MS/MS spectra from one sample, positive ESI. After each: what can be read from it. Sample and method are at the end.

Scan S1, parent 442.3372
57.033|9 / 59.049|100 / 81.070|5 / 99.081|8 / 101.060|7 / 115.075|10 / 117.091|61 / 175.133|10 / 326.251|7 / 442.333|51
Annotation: Small ions: 117.091 C6H13O2+, 115.075 C6H11O2+, 101.060 C5H9O2+, 59.049 C3H7O+, 57.033 C3H5O+. No formula scored well. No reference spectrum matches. RT = 698 s

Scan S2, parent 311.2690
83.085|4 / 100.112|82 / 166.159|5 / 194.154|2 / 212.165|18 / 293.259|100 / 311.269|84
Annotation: [M+H]+ of C18H34N2O2; best candidate, uncertain: 1,8-diazacycloicosane-9,20-dione, O=C1CCCCCCCCCCC(=O)NCCCCCCN1. RT = 687 s.
Possible structures for C18H34N2O2 [M+H]+ (probability): 1,8-diazacycloicosane-9,20-dione, O=C1CCCCCCCCCCC(=O)NCCCCCCN1 (0.52) | something else (0.48)
Peak assignments: 311.269: precursor | 293.259: C18H33N2O+ | 212.165: C12H22NO2+ | 166.159: C11H20N+ | 100.112: C6H14N+ | 83.085: C6H11+

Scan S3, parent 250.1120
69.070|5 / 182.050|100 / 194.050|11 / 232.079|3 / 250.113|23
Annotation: [M+H]+ of C11H15N5S, probably N-(3-methylbut-2-enyl)-2-methylsulfanyl-7H-purin-6-amine, CSc1nc(NCC=C(C)C)c2[nH]cnc2n1. Class: Imidazopyrimidines. RT = 655 s.
Possible structures for C11H15N5S [M+H]+ (probability): N-(3-methylbut-2-enyl)-2-methylsulfanyl-7H-purin-6-amine, CSc1nc(NCC=C(C)C)c2[nH]cnc2n1 (0.75) | something else (0.25)
Peak assignments: 250.113: precursor | 194.050: C7H8N5S+ (*CNc1nc(SC)nc2nc[nH]c12) | 182.050: C6H8N5S+ (*Nc1nc(SC)nc2nc[nH]c12) | 69.070: C5H9+ (*CC=C(C)C)

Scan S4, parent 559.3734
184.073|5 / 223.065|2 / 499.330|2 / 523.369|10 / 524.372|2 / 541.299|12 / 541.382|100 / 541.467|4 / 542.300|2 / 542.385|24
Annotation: Tentative composition C32H51N2O6+. This scan alone may not settle the call. RT = 669 s

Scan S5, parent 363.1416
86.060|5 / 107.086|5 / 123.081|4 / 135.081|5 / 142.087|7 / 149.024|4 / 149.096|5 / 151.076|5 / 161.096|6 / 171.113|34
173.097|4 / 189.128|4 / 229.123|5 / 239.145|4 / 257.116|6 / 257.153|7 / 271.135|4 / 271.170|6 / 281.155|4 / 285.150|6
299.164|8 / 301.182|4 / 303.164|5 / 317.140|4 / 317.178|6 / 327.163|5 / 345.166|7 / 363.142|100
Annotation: Tentative composition C17H24NaO7+. This scan alone may not settle the call. RT = 649 s

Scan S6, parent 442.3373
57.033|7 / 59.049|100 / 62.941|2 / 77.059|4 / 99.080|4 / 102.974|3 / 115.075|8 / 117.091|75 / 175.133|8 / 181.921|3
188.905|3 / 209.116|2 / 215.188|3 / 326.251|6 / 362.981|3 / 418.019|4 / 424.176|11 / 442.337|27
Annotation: [M+NH4]+ of C21H44O8, probably PPG (7), CC(O)COC(C)COC(C)COC(C)COC(C)COC(C)COC(C)CO. Class: Organooxygen compounds. RT = 688 s.
Possible structures for C21H44O8 [M+NH4]+ (probability): PPG (7), CC(O)COC(C)COC(C)COC(C)COC(C)COC(C)COC(C)CO (0.84) | CC(O)COCC(C)OCC(C)OCC(C)OCC(C)OCC(C)OCC(C)O (0.03) | something else (0.13)
Peak assignments: 442.337: precursor | 175.133: C9H19O3+ | 117.091: C6H13O2+ | 115.075: C6H11O2+ | 59.049: C3H7O+ | 57.033: C3H5O+

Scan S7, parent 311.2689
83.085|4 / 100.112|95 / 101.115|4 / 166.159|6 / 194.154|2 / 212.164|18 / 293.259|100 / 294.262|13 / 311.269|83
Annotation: [M+H]+ of C18H34N2O2; best candidate, uncertain: 1,8-diazacycloicosane-9,20-dione, O=C1CCCCCCCCCCC(=O)NCCCCCCN1. RT = 686 s.
Possible structures for C18H34N2O2 [M+H]+ (probability): 1,8-diazacycloicosane-9,20-dione, O=C1CCCCCCCCCCC(=O)NCCCCCCN1 (0.52) | something else (0.48)
Peak assignments: 311.269: precursor | 293.259: C18H33N2O+ | 212.164: C12H22NO2+ | 166.159: C11H20N+ | 100.112: C6H14N+ | 83.085: C6H11+

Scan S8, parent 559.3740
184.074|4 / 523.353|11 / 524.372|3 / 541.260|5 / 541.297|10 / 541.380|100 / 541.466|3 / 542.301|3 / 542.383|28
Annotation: Tentative composition C32H51N2O6+. This scan alone may not settle the call. RT = 670 s

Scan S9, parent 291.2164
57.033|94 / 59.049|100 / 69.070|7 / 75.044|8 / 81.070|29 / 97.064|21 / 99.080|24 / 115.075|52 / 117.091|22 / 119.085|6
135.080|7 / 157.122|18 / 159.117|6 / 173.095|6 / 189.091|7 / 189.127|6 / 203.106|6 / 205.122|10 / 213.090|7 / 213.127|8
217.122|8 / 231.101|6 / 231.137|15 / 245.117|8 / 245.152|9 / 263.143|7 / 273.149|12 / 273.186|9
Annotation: Tentatively C=CCOCC(C)OCC(C)OCC(C)OCC(C)O or a related isomer (C15H30O5, [M+H]+). RT = 691 s.
Possible structures for C15H30O5 [M+H]+ (probability): C=CCOCC(C)OCC(C)OCC(C)OCC(C)O (0.40) | 2-[2-[2-(2-prop-2-enoxypropoxy)propoxy]propoxy]propan-1-ol, C=CCOC(C)COC(C)COC(C)COC(C)CO (0.18) | something else (0.42)
Peak assignments: 189.127: C13H17O+ | 159.117: C12H15+ | 157.122: C9H17O2+ | 135.080: C9H11O+ | 119.085: C9H11+ | 117.091: C6H13O2+ | 115.075: C6H11O2+ | 99.080: C6H11O+ | 97.064: C6H9O+ | 81.070: C6H9+ | 75.044: C3H7O2+ | 69.070: C5H9+ | 59.049: C3H7O+ | 57.033: C3H5O+

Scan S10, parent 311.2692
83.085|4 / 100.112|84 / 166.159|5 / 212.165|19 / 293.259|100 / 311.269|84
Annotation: [M+H]+ of C18H34N2O2; best candidate, uncertain: 1,8-diazacycloicosane-9,20-dione, O=C1CCCCCCCCCCC(=O)NCCCCCCN1. RT = 676 s.
Possible structures for C18H34N2O2 [M+H]+ (probability): 1,8-diazacycloicosane-9,20-dione, O=C1CCCCCCCCCCC(=O)NCCCCCCN1 (0.52) | something else (0.48)
Peak assignments: 311.269: precursor | 293.259: C18H33N2O+ | 212.165: C12H22NO2+ | 166.159: C11H20N+ | 100.112: C6H14N+ | 83.085: C6H11+

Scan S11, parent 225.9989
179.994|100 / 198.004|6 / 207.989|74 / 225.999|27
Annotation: [M+H]+ of C9H7NO2S2, probably 2-(1,3-benzothiazol-2-ylsulfanyl)acetic acid, O=C(O)CSc1nc2ccccc2s1. Class: Benzothiazoles. RT = 637 s.
Possible structures for C9H7NO2S2 [M+H]+ (probability): 2-(1,3-benzothiazol-2-ylsulfanyl)acetic acid, O=C(O)CSc1nc2ccccc2s1 (0.79) | something else (0.21)
Peak assignments: 225.999: precursor | 207.989: C9H6NOS2+ | 198.004: C8H8NOS2+ | 179.994: C8H6NS2+

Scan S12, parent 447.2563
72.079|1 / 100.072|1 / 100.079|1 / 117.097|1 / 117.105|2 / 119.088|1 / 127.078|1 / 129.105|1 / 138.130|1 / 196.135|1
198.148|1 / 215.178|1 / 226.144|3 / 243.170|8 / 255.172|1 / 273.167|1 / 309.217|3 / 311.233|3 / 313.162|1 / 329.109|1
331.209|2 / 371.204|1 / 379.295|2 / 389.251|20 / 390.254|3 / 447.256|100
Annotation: C20H40NaO9+; most likely C20H40O9 as [M+Na]+. No structure assigned. RT = 649 s

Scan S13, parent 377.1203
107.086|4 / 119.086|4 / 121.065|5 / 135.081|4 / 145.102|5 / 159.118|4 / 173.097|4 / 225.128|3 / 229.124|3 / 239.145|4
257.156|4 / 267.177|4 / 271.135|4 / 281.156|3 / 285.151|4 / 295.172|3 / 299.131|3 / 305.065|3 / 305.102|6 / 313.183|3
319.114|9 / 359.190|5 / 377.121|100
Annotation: Tentative composition C17H22NaO8+. RT = 668 s

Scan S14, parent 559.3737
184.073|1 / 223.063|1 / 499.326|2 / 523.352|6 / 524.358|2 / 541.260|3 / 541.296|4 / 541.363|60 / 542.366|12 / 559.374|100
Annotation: Tentative composition C32H51N2O6+. RT = 678 s.
Possible structures for C32H50N2O6 [M+H]+ (probability): CC1CC(C)CC(C)C(O)C(C#N)=CC=CCC(C2CCCC2C(=O)N2CCOCC2)OC(=O)CC(O)C(C)C1 (0.12) | CC1(C)CC(C(CC(=O)O)NC(=O)CON=C2C=C3CCC4C(CCC5(C)C4CCC5(C)O)C3(C)CC2)CCO1 (0.04) | something else (0.84)
Peak assignments: 559.374: precursor | 541.363: C32H49N2O5+ | 523.352: C32H47N2O4+

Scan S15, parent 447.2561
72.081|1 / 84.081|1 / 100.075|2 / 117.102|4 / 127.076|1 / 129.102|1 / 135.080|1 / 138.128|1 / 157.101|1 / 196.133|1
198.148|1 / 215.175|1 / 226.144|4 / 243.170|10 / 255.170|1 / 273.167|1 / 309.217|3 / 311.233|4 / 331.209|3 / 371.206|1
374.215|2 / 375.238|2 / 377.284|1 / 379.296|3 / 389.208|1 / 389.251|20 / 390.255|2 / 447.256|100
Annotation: C20H40NaO9+; most likely C20H40O9 as [M+Na]+. No structure assigned. RT = 640 s

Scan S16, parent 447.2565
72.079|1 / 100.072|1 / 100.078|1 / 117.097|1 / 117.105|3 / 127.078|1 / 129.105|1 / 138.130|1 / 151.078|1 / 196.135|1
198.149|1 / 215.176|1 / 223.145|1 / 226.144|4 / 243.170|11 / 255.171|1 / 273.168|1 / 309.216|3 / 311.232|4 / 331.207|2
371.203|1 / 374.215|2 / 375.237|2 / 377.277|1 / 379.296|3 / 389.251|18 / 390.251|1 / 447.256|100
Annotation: C20H40NaO9+; most likely C20H40O9 as [M+Na]+. No structure assigned. RT = 639 s

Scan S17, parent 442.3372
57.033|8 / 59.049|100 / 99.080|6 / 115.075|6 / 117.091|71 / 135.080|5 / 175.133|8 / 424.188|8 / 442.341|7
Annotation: [M+NH4]+ of C21H44O8, probably PPG (7), CC(O)COC(C)COC(C)COC(C)COC(C)COC(C)COC(C)CO. Class: Organooxygen compounds. RT = 679 s.
Possible structures for C21H44O8 [M+NH4]+ (probability): PPG (7), CC(O)COC(C)COC(C)COC(C)COC(C)COC(C)COC(C)CO (0.85) | CC(O)COCC(C)OCC(C)OCC(C)OCC(C)OCC(C)OCC(C)O (0.03) | something else (0.12)
Peak assignments: 442.341: precursor | 175.133: C9H19O3+ | 135.080: C9H11O+ | 117.091: C6H13O2+ | 115.075: C6H11O2+ | 99.080: C6H11O+ | 59.049: C3H7O+ | 57.033: C3H5O+

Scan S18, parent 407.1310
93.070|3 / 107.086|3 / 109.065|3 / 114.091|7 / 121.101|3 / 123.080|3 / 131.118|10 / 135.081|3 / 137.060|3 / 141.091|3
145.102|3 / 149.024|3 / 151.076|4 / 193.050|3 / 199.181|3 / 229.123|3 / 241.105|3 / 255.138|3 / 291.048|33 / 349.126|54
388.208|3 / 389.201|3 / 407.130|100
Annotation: Tentative composition C18H24NaO9+. RT = 634 s.
Peak assignments: 407.130: precursor | 349.126: C16H22NaO7+ | 291.048: C12H12NaO7+ | 255.138: C17H19O2+ | 193.050: C10H9O4+ | 151.076: C9H11O2+ | 149.024: C8H5O3+ | 145.102: C11H13+ | 141.091: C8H13O2+ | 137.060: C8H9O2+ | 135.081: C9H11O+ | 123.080: C8H11O+ | 121.101: C9H13+ | 109.065: C7H9O+ | 107.086: C8H11+ | 93.070: C7H9+

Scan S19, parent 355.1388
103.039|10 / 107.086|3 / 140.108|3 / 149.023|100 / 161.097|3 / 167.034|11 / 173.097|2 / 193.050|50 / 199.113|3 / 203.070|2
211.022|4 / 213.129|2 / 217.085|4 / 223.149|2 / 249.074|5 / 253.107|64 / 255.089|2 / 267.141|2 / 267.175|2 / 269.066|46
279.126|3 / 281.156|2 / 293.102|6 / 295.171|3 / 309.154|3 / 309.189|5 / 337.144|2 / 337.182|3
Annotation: C17H23O8+; most likely C17H22O8 as [M+H]+. No structure assigned. Class: Benzene and substituted derivatives. RT = 659 s.
Peak assignments: 293.102: C15H17O6+ | 269.066: C12H13O7+ | 253.107: C13H17O5+ | 217.085: C13H13O3+ | 193.050: C10H9O4+ | 167.034: C8H7O4+ | 149.023: C8H5O3+ | 103.039: C4H7O3+

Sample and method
Source given for the study: environmental samples
Instrument: Q Exactive
Preparation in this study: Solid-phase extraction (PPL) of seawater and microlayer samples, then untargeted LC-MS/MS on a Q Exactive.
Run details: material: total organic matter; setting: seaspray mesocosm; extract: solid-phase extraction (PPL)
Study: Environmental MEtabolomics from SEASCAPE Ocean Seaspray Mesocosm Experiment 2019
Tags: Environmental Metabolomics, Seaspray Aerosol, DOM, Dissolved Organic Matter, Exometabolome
